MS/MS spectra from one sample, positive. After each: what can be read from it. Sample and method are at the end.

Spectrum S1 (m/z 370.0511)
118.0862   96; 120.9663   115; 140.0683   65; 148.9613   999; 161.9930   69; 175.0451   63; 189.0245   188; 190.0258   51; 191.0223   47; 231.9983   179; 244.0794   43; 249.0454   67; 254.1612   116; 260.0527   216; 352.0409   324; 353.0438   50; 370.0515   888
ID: The ion is C11H18KNNaO9+. Another ion of the same compound would help confirm this. Eluted at 0.3 min.

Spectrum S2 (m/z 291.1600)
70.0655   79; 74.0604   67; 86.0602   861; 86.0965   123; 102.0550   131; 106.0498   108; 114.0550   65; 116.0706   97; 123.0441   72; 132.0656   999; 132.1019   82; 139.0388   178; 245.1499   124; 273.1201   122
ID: By mass alone: 116.0706 C5H10NO2+, 114.0550 C5H8NO2+, 102.0550 C4H8NO2+, 86.0965 C5H12N+, 86.0602 C4H8NO+, 74.0604 C3H8NO+, 70.0655 C4H8N+. Eluted at 0.9 min.

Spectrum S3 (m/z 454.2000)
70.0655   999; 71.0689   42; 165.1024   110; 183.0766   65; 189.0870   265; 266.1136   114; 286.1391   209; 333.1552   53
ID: Candidate ion formulas, none certain: C21H32N3O6S+ 0.18. By mass alone: 70.0655 C4H8N+. Commonly read as 70.0655 (proline immonium), though other structures fit. Eluted at 0.5 min.

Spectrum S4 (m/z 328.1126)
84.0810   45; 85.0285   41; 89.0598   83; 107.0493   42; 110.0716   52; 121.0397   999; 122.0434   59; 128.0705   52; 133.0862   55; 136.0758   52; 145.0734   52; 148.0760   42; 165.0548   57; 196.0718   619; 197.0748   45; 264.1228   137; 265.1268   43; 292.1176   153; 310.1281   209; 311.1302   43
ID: Mass differences fit C5H8O4 to 196.0718. By mass alone: 133.0862 C6H13O3+, 89.0598 C4H9O2+. Eluted at 0.4 min.

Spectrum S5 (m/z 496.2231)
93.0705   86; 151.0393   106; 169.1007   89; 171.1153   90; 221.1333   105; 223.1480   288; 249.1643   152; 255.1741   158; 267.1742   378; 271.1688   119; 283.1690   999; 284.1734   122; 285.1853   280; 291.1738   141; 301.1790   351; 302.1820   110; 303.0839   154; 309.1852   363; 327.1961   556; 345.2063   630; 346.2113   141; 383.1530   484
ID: Candidate ion formulas, none certain: C30H30N3O4+ 0.14. By mass alone: 169.1007 C13H13+, 93.0705 C7H9+. Eluted at 1.2 min.

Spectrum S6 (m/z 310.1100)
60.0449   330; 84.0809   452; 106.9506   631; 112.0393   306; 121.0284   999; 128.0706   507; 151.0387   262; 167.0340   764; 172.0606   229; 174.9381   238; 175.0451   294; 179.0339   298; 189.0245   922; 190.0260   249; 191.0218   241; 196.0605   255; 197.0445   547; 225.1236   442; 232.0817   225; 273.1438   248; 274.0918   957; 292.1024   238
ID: By mass alone: 112.0393 C5H6NO2+, 84.0809 C5H10N+, 60.0449 C2H6NO+. Commonly read as 84.0809 (lysine or pipecolate immonium), though other structures fit. Eluted at 0.3 min.

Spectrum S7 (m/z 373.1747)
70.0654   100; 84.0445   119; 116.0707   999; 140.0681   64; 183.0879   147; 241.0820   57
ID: By mass alone: 116.0707 C5H10NO2+, 84.0445 C4H6NO+, 70.0654 C4H8N+. Eluted at 0.8 min.

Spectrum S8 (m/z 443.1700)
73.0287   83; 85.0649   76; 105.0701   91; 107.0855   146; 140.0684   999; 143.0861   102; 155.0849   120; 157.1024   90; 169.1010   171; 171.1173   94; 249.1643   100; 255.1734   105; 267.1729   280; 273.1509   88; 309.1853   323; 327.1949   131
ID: Tentative composition C22H28NaO8+. Another ion of the same compound would help confirm this. Eluted at 1.3 min.
Peak assignments: 249.1643 = C19H21+ | 171.1173 = C13H15+ | 169.1010 = C13H13+ | 155.0849 = C12H11+ | 143.0861 = C11H11+ | 107.0855 = C8H11+ | 105.0701 = C8H9+ | 85.0649 = C5H9O+ | 73.0287 = C3H5O2+

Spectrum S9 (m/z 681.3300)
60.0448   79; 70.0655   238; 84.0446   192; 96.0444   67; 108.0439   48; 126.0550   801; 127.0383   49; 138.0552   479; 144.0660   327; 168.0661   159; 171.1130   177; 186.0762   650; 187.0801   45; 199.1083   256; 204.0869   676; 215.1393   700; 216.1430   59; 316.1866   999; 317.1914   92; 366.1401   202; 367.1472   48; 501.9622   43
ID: By mass alone: 168.0661 C8H10NO3+, 144.0660 C6H10NO3+, 84.0446 C4H6NO+, 70.0655 C4H8N+, 60.0448 C2H6NO+. Commonly read as 84.0446 (glutamate or glutamine fragment), 70.0655 (proline immonium), though other structures fit. Eluted at 0.5 min.

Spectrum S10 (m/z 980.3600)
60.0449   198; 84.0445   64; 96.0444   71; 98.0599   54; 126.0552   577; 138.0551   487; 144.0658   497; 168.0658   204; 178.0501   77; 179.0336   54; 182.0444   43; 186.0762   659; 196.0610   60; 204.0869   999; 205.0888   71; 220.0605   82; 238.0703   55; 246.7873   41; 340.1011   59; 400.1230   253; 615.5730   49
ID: By mass alone: 144.0658 C6H10NO3+, 84.0445 C4H6NO+, 60.0449 C2H6NO+. Eluted at 0.6 min.

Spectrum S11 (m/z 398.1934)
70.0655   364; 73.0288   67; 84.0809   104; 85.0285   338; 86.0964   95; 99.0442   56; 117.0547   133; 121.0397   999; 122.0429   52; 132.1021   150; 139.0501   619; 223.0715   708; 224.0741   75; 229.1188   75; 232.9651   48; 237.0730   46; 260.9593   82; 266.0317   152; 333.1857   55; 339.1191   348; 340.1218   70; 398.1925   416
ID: Candidate ion formulas, none certain: C19H24N7O3+ 0.09. Mass differences fit C3H9N to 339.1191. By mass alone: 139.0501 C6H7N2O2+, 132.1021 C6H14NO2+, 117.0547 C5H9O3+, 86.0964 C5H12N+, 85.0285 C4H5O2+, 84.0809 C5H10N+, 73.0288 C3H5O2+, 70.0655 C4H8N+. Commonly read as 70.0655 (proline immonium), though other structures fit. Eluted at 0.4 min.

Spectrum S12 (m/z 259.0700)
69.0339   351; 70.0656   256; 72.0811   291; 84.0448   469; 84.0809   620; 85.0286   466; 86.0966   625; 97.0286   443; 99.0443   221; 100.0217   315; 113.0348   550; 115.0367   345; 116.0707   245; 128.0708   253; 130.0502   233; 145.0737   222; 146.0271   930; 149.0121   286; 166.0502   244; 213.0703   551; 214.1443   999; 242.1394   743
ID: By mass alone: 130.0502 C5H8NO3+, 116.0707 C5H10NO2+, 99.0443 C5H7O2+, 85.0286 C4H5O2+, 84.0809 C5H10N+, 84.0448 C4H6NO+, 72.0811 C4H10N+, 70.0656 C4H8N+, 69.0339 C4H5O+. Commonly read as 84.0809 (lysine or pipecolate immonium), 84.0448 (glutamate or glutamine fragment), 70.0656 (proline immonium), though other structures fit. Eluted at 0.5 min.

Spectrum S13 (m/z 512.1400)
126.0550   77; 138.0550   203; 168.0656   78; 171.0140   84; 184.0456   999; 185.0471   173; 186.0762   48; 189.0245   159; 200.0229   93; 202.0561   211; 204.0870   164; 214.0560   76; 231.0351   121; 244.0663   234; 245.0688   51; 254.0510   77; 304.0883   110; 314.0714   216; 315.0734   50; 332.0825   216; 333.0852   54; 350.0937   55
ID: Candidate ion formulas, none certain: C22H26NO13+ 0.85. If right, neutral C22H22O13, [M+NH4]+. Assuming C22H26NO13+: fragments: 332.0825 C9H18NO12+, 314.0714 C9H16NO11+, 304.0883 C8H18NO11+, 254.0510 C7H12NO9+, 244.0663 C6H14NO9+, 231.0351 C5H11O10+, 214.0560 C5H12NO8+, 204.0870 C8H14NO5+, 202.0561 C4H12NO8+, 189.0245 C3H9O9+, 186.0762 C8H12NO4+, 184.0456 C4H10NO7+, 171.0140 C3H7O8+, 168.0656 C8H10NO3+. Eluted at 0.3 min.

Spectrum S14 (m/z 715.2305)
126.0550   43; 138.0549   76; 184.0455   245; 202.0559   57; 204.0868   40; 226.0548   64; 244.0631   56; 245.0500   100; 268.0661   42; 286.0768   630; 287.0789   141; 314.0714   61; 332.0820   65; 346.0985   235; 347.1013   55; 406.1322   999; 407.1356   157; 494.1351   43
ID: Candidate ion formulas, none certain: C29H39N4O17+ 0.08. Eluted at 0.3 min.

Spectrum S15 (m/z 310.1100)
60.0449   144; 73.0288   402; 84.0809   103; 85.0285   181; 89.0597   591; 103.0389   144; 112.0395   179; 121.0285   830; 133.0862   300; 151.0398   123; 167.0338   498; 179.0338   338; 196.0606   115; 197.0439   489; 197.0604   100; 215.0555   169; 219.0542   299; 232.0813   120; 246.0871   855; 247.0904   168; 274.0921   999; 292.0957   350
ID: By mass alone: 133.0862 C6H13O3+, 112.0395 C5H6NO2+, 103.0389 C4H7O3+, 89.0597 C4H9O2+, 85.0285 C4H5O2+, 84.0809 C5H10N+, 73.0288 C3H5O2+, 60.0449 C2H6NO+. Commonly read as 133.0862 (polyethylene glycol unit), 89.0597 (polyethylene glycol unit), though other structures fit. Eluted at 0.8 min.

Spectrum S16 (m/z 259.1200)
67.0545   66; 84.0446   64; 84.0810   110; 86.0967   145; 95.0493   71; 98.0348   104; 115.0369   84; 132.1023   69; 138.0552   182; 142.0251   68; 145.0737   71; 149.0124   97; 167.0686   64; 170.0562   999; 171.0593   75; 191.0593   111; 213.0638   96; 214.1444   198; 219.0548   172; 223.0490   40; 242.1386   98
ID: By mass alone: 138.0552 C7H8NO2+, 132.1023 C6H14NO2+, 86.0967 C5H12N+, 84.0810 C5H10N+, 84.0446 C4H6NO+, 67.0545 C5H7+. Eluted at 0.7 min.

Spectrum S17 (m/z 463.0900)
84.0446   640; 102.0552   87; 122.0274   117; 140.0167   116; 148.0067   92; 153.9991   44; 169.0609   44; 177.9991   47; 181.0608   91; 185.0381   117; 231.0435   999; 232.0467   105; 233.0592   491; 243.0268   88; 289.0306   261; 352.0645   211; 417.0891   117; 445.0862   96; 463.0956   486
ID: By mass alone: 102.0552 C4H8NO2+, 84.0446 C4H6NO+. Commonly read as 84.0446 (glutamate or glutamine fragment), though other structures fit. Eluted at 0.6 min.

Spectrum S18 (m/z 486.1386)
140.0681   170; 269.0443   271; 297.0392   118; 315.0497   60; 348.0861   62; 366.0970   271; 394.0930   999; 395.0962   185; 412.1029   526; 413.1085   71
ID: Candidate ion formulas, none certain: C24H24NO10+ 0.42; C22H25NNaO10+ 0.15. Eluted at 0.9 min.

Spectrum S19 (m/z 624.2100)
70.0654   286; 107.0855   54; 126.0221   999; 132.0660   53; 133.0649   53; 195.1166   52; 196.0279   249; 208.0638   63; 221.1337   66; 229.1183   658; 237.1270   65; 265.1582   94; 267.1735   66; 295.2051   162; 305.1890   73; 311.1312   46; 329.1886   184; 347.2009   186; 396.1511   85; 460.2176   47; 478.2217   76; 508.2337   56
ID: By mass alone: 132.0660 C5H10NO3+, 107.0855 C8H11+, 70.0654 C4H8N+. Commonly read as 70.0654 (proline immonium), though other structures fit. Eluted at 0.6 min.

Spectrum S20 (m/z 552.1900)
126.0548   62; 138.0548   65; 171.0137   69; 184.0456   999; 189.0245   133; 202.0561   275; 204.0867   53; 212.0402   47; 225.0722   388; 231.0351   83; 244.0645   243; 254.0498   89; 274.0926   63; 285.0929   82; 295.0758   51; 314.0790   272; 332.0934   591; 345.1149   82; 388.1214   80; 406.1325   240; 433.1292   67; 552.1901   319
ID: [M+Na]+ of C20H35NO15: Glycan H-Trisaccharide, CC(=O)NC1C(O)OC(CO)C(OC2OC(CO)C(O)C(O)C2OC2OC(C)C(O)C(O)C2O)C1O, or an isomer much like it. Class: Organooxygen compounds. A better scan would help confirm this. Eluted at 0.3 min.
Peak assignments: 552.1901 = C20H35NNaO15+ (precursor) | 433.1292 = C16H26NaO12+ | 406.1325 = C14H25NNaO11+ | 388.1214 = C14H23NNaO10+ | 345.1149 = C13H22NaO9+ | 332.0934 = C11H19NNaO9+ | 274.0926 = C11H16NO7+ | 231.0351 = C5H11O10+ | 225.0722 = C9H14NaO5+ | 212.0402 = C5H10NO8+ | 204.0867 = C8H14NO5+ | 202.0561 = C4H12NO8+ | 189.0245 = C3H9O9+ | 184.0456 = C4H10NO7+ | 171.0137 = C3H7O8+ | 138.0548 = C7H8NO2+ | 126.0548 = C6H8NO2+

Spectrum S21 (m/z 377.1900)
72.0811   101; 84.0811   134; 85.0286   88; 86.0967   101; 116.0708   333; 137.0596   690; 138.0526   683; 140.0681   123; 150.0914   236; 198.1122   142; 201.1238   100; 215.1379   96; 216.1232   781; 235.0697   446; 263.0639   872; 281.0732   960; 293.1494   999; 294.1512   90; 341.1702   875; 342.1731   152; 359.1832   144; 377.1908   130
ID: C16H29N2O8+; most likely C16H28N2O8 as [M+H]+. No structure assigned. Class: Carboxylic acids and derivatives. Eluted at 0.7 min.
Peak assignments: 377.1908 = C16H29N2O8+ (precursor) | 359.1832 = C16H27N2O7+ | 341.1702 = C16H25N2O6+ | 293.1494 = C15H21N2O4+ | 263.0639 = C9H13NO8+• | 216.1232 = C10H18NO4+ | 215.1379 = C10H19N2O3+ | 201.1238 = C9H17N2O3+ | 198.1122 = C10H16NO3+ | 150.0914 = C9H12NO+ | 137.0596 = C8H9O2+ | 116.0708 = C5H10NO2+ | 86.0967 = C5H12N+ | 85.0286 = C4H5O2+ | 84.0811 = C5H10N+ | 72.0811 = C4H10N+

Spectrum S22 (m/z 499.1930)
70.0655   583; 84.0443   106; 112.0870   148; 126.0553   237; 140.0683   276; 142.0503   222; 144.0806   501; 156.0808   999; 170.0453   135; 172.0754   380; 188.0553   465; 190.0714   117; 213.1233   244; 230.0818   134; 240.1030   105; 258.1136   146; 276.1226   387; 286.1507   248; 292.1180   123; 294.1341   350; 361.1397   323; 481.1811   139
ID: Candidate ion formulas, none certain: C22H31N2O11+ 0.48. Mass differences fit H2O to 481.1811. By mass alone: 156.0808 C11H10N+, 144.0806 C10H10N+, 142.0503 C6H8NO3+, 126.0553 C6H8NO2+, 84.0443 C4H6NO+, 70.0655 C4H8N+. Commonly read as 70.0655 (proline immonium), though other structures fit. Eluted at 0.6 min.

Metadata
Sample origin: Homo sapiens
MS platform: Q Exactive
Method: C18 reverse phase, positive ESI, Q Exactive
Material: feces
Extract: ethanol-water (9:1)
MassIVE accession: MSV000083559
